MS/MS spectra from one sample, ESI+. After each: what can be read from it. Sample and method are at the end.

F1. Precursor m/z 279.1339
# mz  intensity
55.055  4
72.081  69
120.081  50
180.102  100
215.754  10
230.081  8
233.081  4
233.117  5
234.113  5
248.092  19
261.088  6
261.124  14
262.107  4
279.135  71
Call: Likely formula C14H18N2O4 ([M+H]+, ion C14H19N2O4+). Likely class: Carboxylic acids and derivatives. tR 3.2 min.
Peak assignments: 55.055 = C4H7+; 72.081 = C4H10N+; 120.081 = C8H10N+; 180.102 = C10H14NO2+ loss of C4H5NO2; 230.081 = C13H12NO3+ loss of CH7NO; 233.081 = C13H13O4+ loss of CH6N2; 234.113 = C13H16NO3+ loss of CH3NO; 248.092 = C13H14NO4+ loss of CH5N; 261.124 = C14H17N2O3+ loss of H2O; 262.107 = C14H16NO4+ loss of NH3; 279.135 = C14H19N2O4+ (precursor)

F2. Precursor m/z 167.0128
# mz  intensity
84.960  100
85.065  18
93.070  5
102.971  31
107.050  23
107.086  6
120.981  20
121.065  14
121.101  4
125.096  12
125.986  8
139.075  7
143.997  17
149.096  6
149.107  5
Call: Likely inorganic or metal-containing ion. This scan alone may not settle the call. tR 3.2 min.

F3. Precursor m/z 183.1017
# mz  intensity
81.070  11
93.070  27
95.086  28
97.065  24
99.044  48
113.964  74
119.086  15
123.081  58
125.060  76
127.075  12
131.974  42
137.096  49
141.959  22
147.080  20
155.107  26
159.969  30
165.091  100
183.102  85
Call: Likely formula C10H14O3 ([M+H]+, ion C10H15O3+). tR 3.2 min.
Peak assignments: 81.070 = C6H9+; 93.070 = C7H9+ loss of C3H6O3; 95.086 = C7H11+ loss of C3H4O3; 97.065 = C6H9O+ loss of C4H6O2; 99.044 = C5H7O2+ loss of C5H8O; 119.086 = C9H11+ loss of CH2O2 + H2O; 123.081 = C8H11O+ loss of C2H4O2; 125.060 = C7H9O2+ loss of C3H6O; 127.075 = C7H11O2+ loss of C3H4O; 137.096 = C9H13O+ loss of CH2O2; 147.080 = C10H11O+ loss of 2 H2O; 155.107 = C9H15O2+ loss of CO; 165.091 = C10H13O2+ loss of H2O; 183.102 = C10H15O3+ (precursor)

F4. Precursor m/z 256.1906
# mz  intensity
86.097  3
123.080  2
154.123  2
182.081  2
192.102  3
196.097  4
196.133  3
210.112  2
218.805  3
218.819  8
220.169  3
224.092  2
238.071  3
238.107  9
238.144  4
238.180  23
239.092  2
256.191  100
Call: Tentative composition C14H26NO3+. tR 3.3 min.

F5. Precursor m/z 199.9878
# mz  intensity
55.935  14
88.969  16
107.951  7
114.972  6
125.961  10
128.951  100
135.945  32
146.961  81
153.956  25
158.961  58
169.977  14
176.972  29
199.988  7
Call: Likely inorganic or metal-containing ion. tR 3.3 min.

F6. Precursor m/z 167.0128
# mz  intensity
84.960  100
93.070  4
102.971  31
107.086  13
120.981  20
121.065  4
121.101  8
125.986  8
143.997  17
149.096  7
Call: Likely inorganic or metal-containing ion. tR 3.3 min.

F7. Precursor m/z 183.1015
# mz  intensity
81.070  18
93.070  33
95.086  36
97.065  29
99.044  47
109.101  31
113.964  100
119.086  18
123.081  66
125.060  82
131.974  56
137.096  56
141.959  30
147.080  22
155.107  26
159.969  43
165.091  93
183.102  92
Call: Likely formula C10H14O3 ([M+H]+, ion C10H15O3+). tR 3.3 min.
Peak assignments: 81.070 = C6H9+; 93.070 = C7H9+ loss of C3H6O3; 95.086 = C7H11+ loss of C3H4O3; 97.065 = C6H9O+ loss of C4H6O2; 99.044 = C5H7O2+ loss of C5H8O; 109.101 = C8H13+ loss of C2H2O3; 119.086 = C9H11+ loss of CH2O2 + H2O; 123.081 = C8H11O+ loss of C2H4O2; 125.060 = C7H9O2+ loss of C3H6O; 137.096 = C9H13O+ loss of CH2O2; 147.080 = C10H11O+ loss of 2 H2O; 155.107 = C9H15O2+ loss of CO; 165.091 = C10H13O2+ loss of H2O; 183.102 = C10H15O3+ (precursor)

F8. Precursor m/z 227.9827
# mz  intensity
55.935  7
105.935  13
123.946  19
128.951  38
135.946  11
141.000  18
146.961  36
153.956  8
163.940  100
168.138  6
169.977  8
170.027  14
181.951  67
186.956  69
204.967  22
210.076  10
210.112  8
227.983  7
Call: Likely inorganic or metal-containing ion. tR 3.3 min.

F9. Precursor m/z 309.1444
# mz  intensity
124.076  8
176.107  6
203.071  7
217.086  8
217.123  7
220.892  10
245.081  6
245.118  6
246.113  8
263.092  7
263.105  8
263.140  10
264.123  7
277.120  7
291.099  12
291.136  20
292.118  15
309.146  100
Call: Tentative composition C15H21N2O5+. tR 3.4 min.
Peak assignments: 124.076 = C7H10NO+; 176.107 = C11H14NO+; 203.071 = C12H11O3+; 217.086 = C13H13O3+ loss of C2H8N2O2; 217.123 = C14H17O2+ loss of CH4N2O3; 245.081 = C14H13O4+ loss of CH8N2O; 246.113 = C14H16NO3+ loss of CH5NO2; 263.092 = C14H15O5+ loss of CH6N2; 263.140 = C14H19N2O3+ loss of CH2O2; 264.123 = C14H18NO4+ loss of CH3NO; 277.120 = C14H17N2O4+ loss of CH4O; 292.118 = C15H18NO5+ loss of NH3; 309.146 = C15H21N2O5+ (precursor)

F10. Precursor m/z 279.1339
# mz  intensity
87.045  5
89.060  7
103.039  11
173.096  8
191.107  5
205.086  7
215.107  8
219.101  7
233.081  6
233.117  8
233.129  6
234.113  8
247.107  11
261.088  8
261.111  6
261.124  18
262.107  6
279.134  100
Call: Tentative composition C14H19N2O4+. tR 3.4 min.
Peak assignments: 87.045 = C4H7O2+; 103.039 = C4H7O3+; 173.096 = C12H13O+; 191.107 = C12H15O2+ loss of C2H4N2O2; 205.086 = C12H13O3+ loss of C2H6N2O; 219.101 = C13H15O3+ loss of CH4N2O; 233.081 = C13H13O4+ loss of CH6N2; 233.129 = C13H17N2O2+ loss of CH2O2; 234.113 = C13H16NO3+ loss of CH3NO; 261.124 = C14H17N2O3+ loss of H2O; 262.107 = C14H16NO4+ loss of NH3; 279.134 = C14H19N2O4+ (precursor)

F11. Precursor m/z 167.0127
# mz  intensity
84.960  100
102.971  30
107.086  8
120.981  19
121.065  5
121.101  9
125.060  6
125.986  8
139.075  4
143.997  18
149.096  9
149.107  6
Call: Likely inorganic or metal-containing ion. tR 3.4 min.

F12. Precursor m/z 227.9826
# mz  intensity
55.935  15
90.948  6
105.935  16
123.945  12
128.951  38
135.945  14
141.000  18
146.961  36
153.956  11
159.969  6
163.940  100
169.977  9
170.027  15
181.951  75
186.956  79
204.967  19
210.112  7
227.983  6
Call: Likely inorganic or metal-containing ion. tR 3.4 min.

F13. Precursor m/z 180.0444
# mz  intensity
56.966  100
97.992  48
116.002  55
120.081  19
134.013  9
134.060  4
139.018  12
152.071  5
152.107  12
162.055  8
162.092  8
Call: Probably not a sample metabolite as such: calcium adduct ion, CaC6H10N3O+. tR 3.4 min.

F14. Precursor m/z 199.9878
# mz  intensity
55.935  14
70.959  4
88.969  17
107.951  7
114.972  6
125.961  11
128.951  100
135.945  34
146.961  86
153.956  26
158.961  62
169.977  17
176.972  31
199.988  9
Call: Likely inorganic or metal-containing ion. tR 3.6 min.

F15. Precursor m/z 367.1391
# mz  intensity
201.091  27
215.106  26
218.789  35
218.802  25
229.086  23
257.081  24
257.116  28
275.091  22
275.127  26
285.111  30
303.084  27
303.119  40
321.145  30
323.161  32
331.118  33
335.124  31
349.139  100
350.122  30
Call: The ion is C18H23O8+. This scan alone may not settle the call. tR 3.6 min.

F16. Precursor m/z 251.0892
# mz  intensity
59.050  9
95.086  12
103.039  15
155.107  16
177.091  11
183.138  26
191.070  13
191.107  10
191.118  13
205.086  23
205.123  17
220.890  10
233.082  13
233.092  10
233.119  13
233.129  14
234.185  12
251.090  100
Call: Tentative composition C11H16NaO5+. Another ion of the same compound would help confirm this. tR 3.6 min.

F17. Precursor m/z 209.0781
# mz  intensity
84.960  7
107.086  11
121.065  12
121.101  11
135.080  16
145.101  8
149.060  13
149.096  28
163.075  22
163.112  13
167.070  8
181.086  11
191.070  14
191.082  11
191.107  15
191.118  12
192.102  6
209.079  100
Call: Tentative composition C9H14NaO4+. tR 3.6 min.

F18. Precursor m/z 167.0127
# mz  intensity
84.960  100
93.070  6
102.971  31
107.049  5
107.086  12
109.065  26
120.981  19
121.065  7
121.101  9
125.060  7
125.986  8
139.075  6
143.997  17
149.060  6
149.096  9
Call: Probably not a sample metabolite as such: calcium adduct ion, CaC5H7N2O2+. tR 3.8 min.

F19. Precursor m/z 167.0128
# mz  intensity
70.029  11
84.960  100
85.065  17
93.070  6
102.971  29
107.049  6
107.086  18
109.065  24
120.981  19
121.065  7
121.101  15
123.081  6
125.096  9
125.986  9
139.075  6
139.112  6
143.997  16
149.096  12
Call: Probably not a sample metabolite as such: calcium adduct ion, CaC5H7N2O2+. tR 4.1 min.

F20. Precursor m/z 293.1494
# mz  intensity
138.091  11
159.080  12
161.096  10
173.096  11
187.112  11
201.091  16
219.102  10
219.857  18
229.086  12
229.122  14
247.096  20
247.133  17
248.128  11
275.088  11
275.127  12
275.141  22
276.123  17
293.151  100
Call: Probably not a sample metabolite as such: calcium adduct ion, CaC9H25N4O4+. tR 4.1 min.

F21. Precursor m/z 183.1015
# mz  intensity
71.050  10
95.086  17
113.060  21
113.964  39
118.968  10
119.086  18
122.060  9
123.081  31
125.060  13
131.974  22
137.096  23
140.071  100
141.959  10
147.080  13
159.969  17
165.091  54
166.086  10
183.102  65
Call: Likely formula C10H14O3 ([M+H]+, ion C10H15O3+). tR 4.1 min.
Peak assignments: 71.050 = C4H7O+; 95.086 = C7H11+ loss of C3H4O3; 113.060 = C6H9O2+ loss of C4H6O; 119.086 = C9H11+ loss of CH2O2 + H2O; 123.081 = C8H11O+ loss of C2H4O2; 125.060 = C7H9O2+ loss of C3H6O; 137.096 = C9H13O+ loss of CH2O2; 147.080 = C10H11O+ loss of 2 H2O; 165.091 = C10H13O2+ loss of H2O; 183.102 = C10H15O3+ (precursor)

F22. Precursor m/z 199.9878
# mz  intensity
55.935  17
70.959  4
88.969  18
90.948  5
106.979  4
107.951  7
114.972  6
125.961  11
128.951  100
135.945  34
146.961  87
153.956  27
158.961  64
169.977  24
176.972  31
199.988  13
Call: Likely inorganic or metal-containing ion. tR 4.2 min.

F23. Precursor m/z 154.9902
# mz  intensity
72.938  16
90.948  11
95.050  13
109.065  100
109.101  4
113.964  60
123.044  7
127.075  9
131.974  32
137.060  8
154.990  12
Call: Probably not a sample metabolite as such: iron adduct ion, FeC4H7N2O+. tR 4.2 min.

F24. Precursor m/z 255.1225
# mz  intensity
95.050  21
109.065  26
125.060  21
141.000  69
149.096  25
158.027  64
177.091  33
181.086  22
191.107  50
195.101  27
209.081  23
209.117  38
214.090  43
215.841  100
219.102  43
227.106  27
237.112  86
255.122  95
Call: Likely formula C13H18O5 ([M+H]+, ion C13H19O5+). tR 4.2 min.
Peak assignments: 95.050 = C6H7O+; 109.065 = C7H9O+; 125.060 = C7H9O2+; 149.096 = C10H13O+; 177.091 = C11H13O2+ loss of C2H6O3; 181.086 = C10H13O3+ loss of C3H6O2; 191.107 = C12H15O2+ loss of CH2O2 + H2O; 195.101 = C11H15O3+ loss of C2H4O2; 209.081 = C11H13O4+ loss of C2H6O; 209.117 = C12H17O3+ loss of CH2O2; 219.102 = C13H15O3+ loss of 2 H2O; 237.112 = C13H17O4+ loss of H2O; 255.122 = C13H19O5+ (precursor)

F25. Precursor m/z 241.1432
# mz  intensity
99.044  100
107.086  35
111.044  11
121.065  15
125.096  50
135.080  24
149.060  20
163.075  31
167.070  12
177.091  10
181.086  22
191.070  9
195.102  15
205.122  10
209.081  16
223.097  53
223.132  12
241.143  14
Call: Likely formula C13H20O4 ([M+H]+, ion C13H21O4+). tR 4.2 min.
Peak assignments: 99.044 = C5H7O2+; 107.086 = C8H11+; 111.044 = C6H7O2+; 121.065 = C8H9O+; 125.096 = C8H13O+; 135.080 = C9H11O+; 163.075 = C10H11O2+ loss of C3H10O2; 167.070 = C9H11O3+ loss of C4H10O; 177.091 = C11H13O2+ loss of C2H8O2; 181.086 = C10H13O3+ loss of C3H8O; 195.102 = C11H15O3+ loss of C2H6O; 205.122 = C13H17O2+ loss of 2 H2O; 223.132 = C13H19O3+ loss of H2O; 241.143 = C13H21O4+ (precursor)

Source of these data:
Source given for the study: environmental samples
Preparation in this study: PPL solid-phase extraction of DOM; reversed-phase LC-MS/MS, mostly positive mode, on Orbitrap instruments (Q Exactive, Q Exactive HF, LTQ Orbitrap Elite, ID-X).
This injection: material: algae extract 45% in marine DOM; method: laboratory 8; extract: PPL solid-phase extraction
Study: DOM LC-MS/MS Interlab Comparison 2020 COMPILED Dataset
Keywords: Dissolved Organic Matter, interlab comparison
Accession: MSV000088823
